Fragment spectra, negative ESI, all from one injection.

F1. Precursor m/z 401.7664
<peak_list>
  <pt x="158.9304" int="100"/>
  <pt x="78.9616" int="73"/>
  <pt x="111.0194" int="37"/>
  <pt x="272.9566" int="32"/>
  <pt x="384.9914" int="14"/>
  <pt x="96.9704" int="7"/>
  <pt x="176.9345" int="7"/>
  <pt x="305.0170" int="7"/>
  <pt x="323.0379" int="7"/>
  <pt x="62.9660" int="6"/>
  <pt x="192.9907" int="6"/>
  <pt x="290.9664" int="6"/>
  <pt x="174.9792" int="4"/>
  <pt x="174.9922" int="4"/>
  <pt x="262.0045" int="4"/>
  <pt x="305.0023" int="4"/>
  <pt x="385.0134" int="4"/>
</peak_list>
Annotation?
Likely inorganic or metal-containing ion. (p = 0.80). Retention 7.9 min.

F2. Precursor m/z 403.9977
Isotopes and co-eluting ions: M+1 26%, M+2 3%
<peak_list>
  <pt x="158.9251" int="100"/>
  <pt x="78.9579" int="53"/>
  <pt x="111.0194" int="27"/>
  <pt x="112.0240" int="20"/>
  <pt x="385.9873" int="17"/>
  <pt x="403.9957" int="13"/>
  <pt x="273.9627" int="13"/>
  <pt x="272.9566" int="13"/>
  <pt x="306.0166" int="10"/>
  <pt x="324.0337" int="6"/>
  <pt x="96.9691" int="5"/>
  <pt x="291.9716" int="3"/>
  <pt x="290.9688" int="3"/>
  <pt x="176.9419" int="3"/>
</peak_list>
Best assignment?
Likely inorganic or metal-containing ion. (p = 0.80). Retention 7.9 min.

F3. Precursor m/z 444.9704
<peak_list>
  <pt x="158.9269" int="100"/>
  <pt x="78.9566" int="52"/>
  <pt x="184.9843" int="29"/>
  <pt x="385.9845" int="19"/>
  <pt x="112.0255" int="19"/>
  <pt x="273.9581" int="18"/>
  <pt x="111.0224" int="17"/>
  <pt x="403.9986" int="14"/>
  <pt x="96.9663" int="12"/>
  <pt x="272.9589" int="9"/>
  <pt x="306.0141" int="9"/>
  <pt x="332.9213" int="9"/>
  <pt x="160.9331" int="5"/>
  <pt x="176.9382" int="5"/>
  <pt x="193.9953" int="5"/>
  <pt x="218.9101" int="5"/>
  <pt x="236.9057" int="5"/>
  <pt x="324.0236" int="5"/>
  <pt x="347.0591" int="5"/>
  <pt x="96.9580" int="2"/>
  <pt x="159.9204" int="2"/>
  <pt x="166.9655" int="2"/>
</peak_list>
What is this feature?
Likely inorganic or metal-containing ion. (p = 0.65). Retention 7.9 min.

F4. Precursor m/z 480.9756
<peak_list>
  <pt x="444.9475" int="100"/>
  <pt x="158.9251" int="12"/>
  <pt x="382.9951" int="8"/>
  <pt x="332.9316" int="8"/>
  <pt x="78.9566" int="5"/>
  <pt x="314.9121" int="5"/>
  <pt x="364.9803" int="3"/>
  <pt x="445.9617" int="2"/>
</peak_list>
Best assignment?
Likely inorganic or metal-containing ion. (p = 0.80). Retention 7.9 min.

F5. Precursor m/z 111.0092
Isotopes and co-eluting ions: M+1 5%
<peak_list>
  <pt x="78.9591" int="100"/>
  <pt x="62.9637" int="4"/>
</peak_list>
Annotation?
Ion C5H3O3-, likely [M-H]- of C5H4O3; structure open. Some main peaks are unassigned, so the spectrum may be mixed. Retention 7.9 min.

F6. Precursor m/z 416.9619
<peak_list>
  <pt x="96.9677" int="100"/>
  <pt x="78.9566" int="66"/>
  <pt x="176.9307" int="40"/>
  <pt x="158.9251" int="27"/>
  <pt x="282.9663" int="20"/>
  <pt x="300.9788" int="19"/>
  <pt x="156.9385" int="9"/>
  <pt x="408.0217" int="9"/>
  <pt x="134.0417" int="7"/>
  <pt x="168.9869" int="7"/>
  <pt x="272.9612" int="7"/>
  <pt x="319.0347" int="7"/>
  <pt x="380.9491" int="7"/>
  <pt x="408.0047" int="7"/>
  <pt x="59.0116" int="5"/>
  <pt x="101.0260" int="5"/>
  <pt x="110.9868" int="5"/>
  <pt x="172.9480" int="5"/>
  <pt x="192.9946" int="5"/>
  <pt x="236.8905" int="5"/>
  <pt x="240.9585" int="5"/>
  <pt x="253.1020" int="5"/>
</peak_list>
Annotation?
Likely inorganic or metal-containing ion. (p = 0.65) The spectrum may be mixed. Retention 8.0 min.

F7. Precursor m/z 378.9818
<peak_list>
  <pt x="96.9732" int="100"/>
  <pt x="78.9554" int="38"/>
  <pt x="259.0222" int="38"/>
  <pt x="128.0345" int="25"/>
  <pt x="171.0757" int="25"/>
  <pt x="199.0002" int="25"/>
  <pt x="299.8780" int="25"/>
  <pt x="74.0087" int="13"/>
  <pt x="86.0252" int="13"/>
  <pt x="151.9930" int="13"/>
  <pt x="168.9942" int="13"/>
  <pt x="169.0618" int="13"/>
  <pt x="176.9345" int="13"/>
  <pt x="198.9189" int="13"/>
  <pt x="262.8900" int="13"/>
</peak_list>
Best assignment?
Likely inorganic or metal-containing ion. (p = 0.80). Retention 8.0 min.

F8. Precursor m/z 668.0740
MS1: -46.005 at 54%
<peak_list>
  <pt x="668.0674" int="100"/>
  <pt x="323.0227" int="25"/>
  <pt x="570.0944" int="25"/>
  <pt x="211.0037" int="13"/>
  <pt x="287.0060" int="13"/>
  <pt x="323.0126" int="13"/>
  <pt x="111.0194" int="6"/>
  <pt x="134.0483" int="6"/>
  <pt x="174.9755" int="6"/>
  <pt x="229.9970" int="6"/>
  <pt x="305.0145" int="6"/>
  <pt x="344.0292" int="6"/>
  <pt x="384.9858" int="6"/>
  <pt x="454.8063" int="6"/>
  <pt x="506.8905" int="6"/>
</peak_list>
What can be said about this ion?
Neutral losses: H3PO4 to 570.0944. Small ions: 111.0194 C4H3N2O2-. Formula: undetermined. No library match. Retention 8.0 min.

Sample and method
Source: Homo sapiens
Acquired on: ABI Sciex 6600 TripleTOF
Material: Cultured cells
Strain: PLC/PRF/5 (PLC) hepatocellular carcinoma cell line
Genotype: wild type
Run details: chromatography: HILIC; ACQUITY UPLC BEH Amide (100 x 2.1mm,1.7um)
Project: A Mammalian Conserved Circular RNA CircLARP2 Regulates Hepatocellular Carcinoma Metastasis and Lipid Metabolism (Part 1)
